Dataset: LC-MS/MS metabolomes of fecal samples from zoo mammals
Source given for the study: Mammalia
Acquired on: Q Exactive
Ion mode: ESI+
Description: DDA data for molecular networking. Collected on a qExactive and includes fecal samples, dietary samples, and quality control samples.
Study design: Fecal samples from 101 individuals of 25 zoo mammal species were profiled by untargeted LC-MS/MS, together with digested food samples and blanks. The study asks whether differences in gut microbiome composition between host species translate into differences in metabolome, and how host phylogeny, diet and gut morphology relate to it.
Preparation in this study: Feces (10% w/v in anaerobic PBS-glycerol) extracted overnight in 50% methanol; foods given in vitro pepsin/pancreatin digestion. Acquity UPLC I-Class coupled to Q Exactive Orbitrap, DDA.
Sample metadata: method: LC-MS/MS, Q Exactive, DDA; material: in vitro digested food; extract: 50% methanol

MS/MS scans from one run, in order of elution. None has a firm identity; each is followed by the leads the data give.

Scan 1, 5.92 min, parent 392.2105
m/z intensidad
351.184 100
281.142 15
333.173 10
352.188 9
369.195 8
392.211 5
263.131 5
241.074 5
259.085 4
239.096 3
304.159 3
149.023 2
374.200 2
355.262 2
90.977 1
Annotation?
Ranked ion formulas (unconfirmed): C18H34NO6S+ (69% of fragment height). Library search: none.

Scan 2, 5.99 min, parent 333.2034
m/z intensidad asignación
333.203 100 precursor
207.099 87 C10H16NaO3+
221.115 25 C11H18NaO3+
209.115 10 C10H18NaO3+
315.193 9 C18H28NaO3+
135.002 5
255.785 3
53.079 2
99.909 2
115.947 2
Annotation?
Best ion formula, uncertain: C18H30NaO4+. Confidence 0.63.

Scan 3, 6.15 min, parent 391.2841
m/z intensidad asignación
309.257 100 C23H33+
355.262 76
149.023 59 C8H5O3+
337.253 36 C24H33O+
145.102 34 C11H13+
90.977 28
351.184 14
57.070 11 C4H9+
245.155 9
215.180 9 C16H23+
241.160 8
147.118 8 C11H15+
121.101 7 C9H13+
115.038 7
195.933 7
71.086 6 C5H11+
182.103 6
107.086 6 C8H11+
95.086 6 C7H11+
94.060 6
53.055 5
Annotation?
[M+H]+ of C24H38O4; best candidate, uncertain: 12-Ketolithocholic acid, CC(CCC(=O)O)C1CCC2C3CCC4CC(O)CCC4(C)C3CC(=O)C12C. Likely class: Steroids and steroid derivatives. Confidence 0.67.
Chance of each structure for C24H38O4 [M+H]+: 12-Ketolithocholic acid, CC(CCC(=O)O)C1CCC2C3CCC4CC(O)CCC4(C)C3CC(=O)C12C (67%); 7beta-Hydroxy-12-oxo-5beta-cholan-24-oic Acid, CC(CCC(=O)O)C1CCC2C3C(O)CC4CCCCC4(C)C3CC(=O)C12C (10%); not listed (23%)

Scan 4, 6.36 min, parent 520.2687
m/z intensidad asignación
88.039 100 C3H6NO2+
335.258 79 C21H35O3+
184.073 58 C5H15NO4P+
106.050 55 C3H8NO3+
104.107 36 C5H14NO+
95.086 26 C7H11+
261.222 26 C18H29O+
173.021 25 C3H10O6P+
121.101 25 C9H13+
93.070 23 C7H9+
81.070 21 C6H9+
67.054 18 C5H7+
60.045 18 C2H6NO+
109.101 16 C8H13+
107.086 15 C8H11+
155.010 14 C3H8O5P+
98.984 14 H4O4P+
135.117 14 C10H15+
133.101 13 C10H13+
336.262 12
119.086 12 C9H11+
149.132 11 C11H17+
123.117 11 C9H15+
185.077 11
105.070 11 C8H9+
243.211 11 C18H27+
105.110 10
147.117 10 C11H15+
Which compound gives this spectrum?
Probably LPS 18:3, C24H42NO9P, as [M+H]+. Confidence 0.75.

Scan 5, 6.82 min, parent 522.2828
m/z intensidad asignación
166.086 100 C9H12NO2+
337.273 56 C21H37O3+
88.039 42 C3H6NO2+
120.081 41 C8H10N+
339.268 26
321.258 24
106.050 21 C3H8NO3+
155.010 16 C3H8O5P+
81.070 14 C6H9+
95.086 12 C7H11+
135.117 10 C10H15+
173.021 10 C3H10O6P+
504.346 9
109.101 9 C8H13+
263.237 9 C18H31O+
215.179 9 C16H23+
229.159 8 C16H21O+
107.086 8 C8H11+
350.270 8 C21H36NO3+
121.101 7 C9H13+
60.045 7 C2H6NO+
147.117 7 C11H15+
149.133 7 C11H17+
98.984 7 H4O4P+
248.128 7 C14H18NO3+
161.132 6 C12H17+
67.054 6 C5H7+
211.148 6 C16H19+
Best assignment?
Probably LPS 18:2, C24H44NO9P, as [M+H]+. Confidence 0.77.

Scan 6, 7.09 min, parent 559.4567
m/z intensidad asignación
217.195 100 C16H25+
235.206 78 C16H27O+
253.217 74 C16H29O2+
97.101 49 C7H13+
69.070 39 C5H9+
135.117 30 C10H15+
83.086 25 C6H11+
121.101 24 C9H13+
95.086 20 C7H11+
161.132 11 C12H17+
111.117 11 C8H15+
147.117 10 C11H15+
139.112 10 C9H15O+
99.080 9 C6H11O+
137.133 8 C10H17+
81.070 8 C6H9+
165.128 8 C11H17O+
107.086 7 C8H11+
55.055 7 C4H7+
175.147 6 C13H19+
474.105 6
57.070 6 C4H9+
153.127 6 C10H17O+
117.999 6
100.027 6
Annotation?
Best ion formula, uncertain: C32H63O7+. Confidence 0.53.
Chance of each structure for C32H62O7 [M+H]+: O=C(O)CCCCCCCCC(O)CCCCCCOC(=O)CCCCCCCCC(O)CCCCCCO (7%); O=C(O)CCCCCCCCC(CCCCCCO)OC(=O)CCCCCCCCC(O)CCCCCCO (6%); not listed (87%)

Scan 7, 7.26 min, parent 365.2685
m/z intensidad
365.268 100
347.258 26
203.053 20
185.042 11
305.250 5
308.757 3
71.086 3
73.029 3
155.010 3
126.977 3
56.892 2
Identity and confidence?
Best ion formula, uncertain: C22H37O4+.

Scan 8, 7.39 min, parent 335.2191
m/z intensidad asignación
335.220 100 precursor
165.127 68 C11H17O+
317.249 12
71.086 10 C5H11+
109.101 8 C8H13+
81.070 8 C6H9+
89.059 8
55.923 6
69.070 6 C5H9+
Identity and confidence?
Best ion formula, uncertain: C18H32NaO4+. Confidence 0.62.

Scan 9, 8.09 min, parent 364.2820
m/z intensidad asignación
364.282 100 precursor
89.060 94
57.070 30 C4H9+
71.086 27 C5H11+
133.086 12
185.043 8
203.053 7
85.101 6 C6H13+
282.754 6
214.194 5
Annotation?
Tentatively Leu-C14:0, CCCCCCCCCCCCCC(=O)NC(CC(C)C)C(=O)O or a related isomer (C20H39NO3, [M+Na]+). Likely class: Carboxylic acids and derivatives. This ion alone may not settle the call. Confidence 0.59.

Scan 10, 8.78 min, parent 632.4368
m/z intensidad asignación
213.112 100 C11H17O4+
175.096 48 C8H15O4+
469.352 43 C27H49O6+
185.081 35 C9H13O4+
313.273 15 C19H37O3+
83.085 14 C6H11+
95.086 10 C7H11+
405.376 9
359.170 9 C17H27O8+
129.055 9 C6H9O3+
111.044 9 C6H7O2+
227.128 9 C12H19O4+
508.584 8
109.102 7 C8H13+
441.319 7
66.951 7
78.067 7
76.070 6
Which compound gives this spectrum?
Best ion formula, uncertain: C33H62NO10+.

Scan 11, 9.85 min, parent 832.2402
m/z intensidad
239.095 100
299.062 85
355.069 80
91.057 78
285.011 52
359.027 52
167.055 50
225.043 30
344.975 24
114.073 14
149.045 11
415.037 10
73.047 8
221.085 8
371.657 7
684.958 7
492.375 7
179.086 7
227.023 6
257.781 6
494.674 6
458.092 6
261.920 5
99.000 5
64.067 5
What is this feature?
Likely siloxane background ion. Confidence 0.95.

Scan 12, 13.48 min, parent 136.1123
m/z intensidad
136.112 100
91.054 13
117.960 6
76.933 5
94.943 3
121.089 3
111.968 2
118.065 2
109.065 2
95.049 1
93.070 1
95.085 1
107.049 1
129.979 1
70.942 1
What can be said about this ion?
The ion is C9H14N+.

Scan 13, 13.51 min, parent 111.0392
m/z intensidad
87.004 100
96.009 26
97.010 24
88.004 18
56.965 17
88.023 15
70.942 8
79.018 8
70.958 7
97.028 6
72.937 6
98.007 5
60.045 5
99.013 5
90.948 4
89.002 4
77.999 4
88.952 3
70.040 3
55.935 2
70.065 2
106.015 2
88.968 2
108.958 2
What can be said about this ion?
By mass alone: 60.045 C2H6NO+. No formula scored well. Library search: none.
